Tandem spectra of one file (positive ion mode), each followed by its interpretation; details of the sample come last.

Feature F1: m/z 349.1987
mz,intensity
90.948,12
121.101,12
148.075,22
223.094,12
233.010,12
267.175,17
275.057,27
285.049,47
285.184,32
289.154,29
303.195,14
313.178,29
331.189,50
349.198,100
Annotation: Mass differences fit H2O to 331.189, 2 H2O to 313.178, CH2O2 to 303.195, CH2O2 + H2O to 285.184. Fragments with one fitting formula: 121.101 C9H13+. No formula scored well. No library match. RT 258 s.

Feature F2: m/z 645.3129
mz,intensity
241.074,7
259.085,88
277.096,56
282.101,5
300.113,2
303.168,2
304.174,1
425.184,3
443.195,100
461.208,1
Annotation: Ranked ion formulas (unconfirmed): C35H46N2NaO8+ 0.08. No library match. RT 259 s.

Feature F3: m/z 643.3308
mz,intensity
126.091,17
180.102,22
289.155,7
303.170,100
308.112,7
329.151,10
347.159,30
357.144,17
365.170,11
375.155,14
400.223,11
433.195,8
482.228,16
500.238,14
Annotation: Ion C33H47N4O9+, likely [M+H]+ of C33H46N4O9; structure open. Estimated probability 0.81. RT 264 s.
Peak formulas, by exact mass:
- 500.238 C26H34N3O7+
- 482.228 C26H32N3O6+
- 400.223 C22H30N3O4+
- 375.155 C19H23N2O6+
- 365.170 C18H25N2O6+
- 357.144 C19H21N2O5+
- 347.159 C18H23N2O5+
- 329.151 C18H21N2O4+
- 308.112 C15H18NO6+
- 303.170 C17H23N2O3+
- 289.155 C16H21N2O3+
- 180.102 C10H14NO2+
- 126.091 C7H12NO+

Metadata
Organism or sample type: Mandrillus sphinx
MS platform: Q Exactive
Run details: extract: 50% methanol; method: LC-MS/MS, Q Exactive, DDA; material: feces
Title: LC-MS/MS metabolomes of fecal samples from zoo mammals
